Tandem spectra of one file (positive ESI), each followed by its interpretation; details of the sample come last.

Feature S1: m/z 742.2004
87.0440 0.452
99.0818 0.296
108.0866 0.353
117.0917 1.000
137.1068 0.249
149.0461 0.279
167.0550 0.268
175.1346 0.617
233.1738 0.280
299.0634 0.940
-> Reads as siloxane background ion. Elutes at 8.9 min.

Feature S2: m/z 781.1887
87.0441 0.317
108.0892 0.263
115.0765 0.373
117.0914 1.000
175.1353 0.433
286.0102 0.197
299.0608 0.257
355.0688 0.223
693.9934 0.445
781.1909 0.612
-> Small ions: 115.0765 C6H11O2+, 87.0441 C4H7O2+. No confident formula. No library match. Elutes at 9.0 min.

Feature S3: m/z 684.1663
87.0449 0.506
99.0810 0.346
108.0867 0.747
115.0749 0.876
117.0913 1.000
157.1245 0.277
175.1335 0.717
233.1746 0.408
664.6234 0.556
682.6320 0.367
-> Small ions: 87.0449 C4H7O2+. No confident formula. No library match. Elutes at 9.1 min.

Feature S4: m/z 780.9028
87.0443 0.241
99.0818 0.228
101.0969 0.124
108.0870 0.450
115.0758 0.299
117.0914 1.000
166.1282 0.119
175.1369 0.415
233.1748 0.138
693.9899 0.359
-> Small ions: 101.0969 C6H13O+, 99.0818 C6H11O+, 87.0443 C4H7O2+. No confident formula. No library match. Elutes at 9.2 min.

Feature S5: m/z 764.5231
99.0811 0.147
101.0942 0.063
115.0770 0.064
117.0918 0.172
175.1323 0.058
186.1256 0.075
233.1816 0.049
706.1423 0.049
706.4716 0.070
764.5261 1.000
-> Small ions: 117.0918 C6H13O2+, 99.0811 C6H11O+. No confident formula. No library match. Elutes at 9.3 min.

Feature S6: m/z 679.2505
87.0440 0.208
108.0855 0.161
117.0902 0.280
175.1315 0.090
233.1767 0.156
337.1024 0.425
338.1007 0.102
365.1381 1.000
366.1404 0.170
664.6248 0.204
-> Best ion formula, uncertain: C36H35N6O8+. This scan alone may not settle the call. Elutes at 9.3 min.
Peak formulas, by exact mass: 338.1007 C14H16N3O7+; 87.0440 C4H7O2+

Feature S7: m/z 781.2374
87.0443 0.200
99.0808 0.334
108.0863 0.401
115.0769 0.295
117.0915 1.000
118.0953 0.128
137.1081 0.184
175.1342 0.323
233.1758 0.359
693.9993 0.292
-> Small ions: 137.1081 C8H13N2+, 87.0443 C4H7O2+. No confident formula. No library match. Elutes at 9.3 min.

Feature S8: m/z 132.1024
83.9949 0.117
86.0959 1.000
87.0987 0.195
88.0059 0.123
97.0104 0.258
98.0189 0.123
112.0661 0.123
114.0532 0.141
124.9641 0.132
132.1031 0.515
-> Likely formula C6H13NO2 ([M+H]+, ion C6H14NO2+). Elutes at 9.3 min.

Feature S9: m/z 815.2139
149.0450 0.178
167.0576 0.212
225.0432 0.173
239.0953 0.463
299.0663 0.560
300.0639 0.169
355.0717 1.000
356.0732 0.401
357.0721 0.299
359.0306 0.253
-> No confident formula. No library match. Elutes at 9.4 min.

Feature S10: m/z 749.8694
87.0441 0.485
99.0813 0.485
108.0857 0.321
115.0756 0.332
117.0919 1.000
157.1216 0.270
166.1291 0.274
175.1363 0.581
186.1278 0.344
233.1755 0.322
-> Small ions: 117.0919 C6H13O2+, 99.0813 C6H11O+, 87.0441 C4H7O2+. No confident formula. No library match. Elutes at 9.4 min.

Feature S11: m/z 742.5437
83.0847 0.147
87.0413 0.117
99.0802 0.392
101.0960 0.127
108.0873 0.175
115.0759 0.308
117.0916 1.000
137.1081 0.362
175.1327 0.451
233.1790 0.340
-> Small ions: 137.1081 C8H13N2+. No confident formula. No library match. Elutes at 9.5 min.

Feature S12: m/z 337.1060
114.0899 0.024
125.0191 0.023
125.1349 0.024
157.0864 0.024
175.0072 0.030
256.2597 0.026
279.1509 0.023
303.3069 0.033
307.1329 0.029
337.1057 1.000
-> Best ion formula, uncertain: C18H18NaO5+. This scan alone may not settle the call. Elutes at 9.5 min.

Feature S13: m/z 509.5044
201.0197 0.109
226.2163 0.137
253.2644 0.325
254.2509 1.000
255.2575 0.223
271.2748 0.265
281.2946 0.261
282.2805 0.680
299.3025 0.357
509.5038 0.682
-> Likely formula C32H64N2O2 ([M+H]+, ion C32H65N2O2+). Likely class: Fatty Acyls. This scan alone may not settle the call. Elutes at 9.6 min.
Peak formulas, by exact mass: 509.5038 C32H65N2O2+ precursor; 282.2805 C18H36NO+; 281.2946 C18H37N2+; 271.2748 C16H35N2O+; 253.2644 C16H33N2+; 226.2163 C14H28NO+
Possible structures for C32H64N2O2 [M+H]+ (probability): 0.45 N-[2-(tetradecanoylamino)ethyl]hexadecanamide, CCCCCCCCCCCCCCCC(=O)NCCNC(=O)CCCCCCCCCCCCC; 0.55 none of these

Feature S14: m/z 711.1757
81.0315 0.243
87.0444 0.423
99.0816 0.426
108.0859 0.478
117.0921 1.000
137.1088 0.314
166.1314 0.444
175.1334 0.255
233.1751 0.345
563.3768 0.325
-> Small ions: 137.1088 C8H13N2+, 117.0921 C6H13O2+, 99.0816 C6H11O+, 87.0444 C4H7O2+. No confident formula. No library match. Elutes at 9.7 min.

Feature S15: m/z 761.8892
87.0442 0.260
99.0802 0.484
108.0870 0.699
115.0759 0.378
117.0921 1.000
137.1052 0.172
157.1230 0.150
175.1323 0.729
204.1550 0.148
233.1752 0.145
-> Small ions: 117.0921 C6H13O2+, 87.0442 C4H7O2+. No confident formula. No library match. Elutes at 9.7 min.

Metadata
Organism: Homo sapiens
Acquired on: maXis
Study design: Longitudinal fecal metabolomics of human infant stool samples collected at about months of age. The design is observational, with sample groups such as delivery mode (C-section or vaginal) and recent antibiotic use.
Sample: treatment: antibiotic use within <1 week; material: stool; clinical group: vaginal birth; extract: 90% EtOH
Title: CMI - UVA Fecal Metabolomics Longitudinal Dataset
Tags: CMI, GNPS, Fecal, Metabolomics
Repository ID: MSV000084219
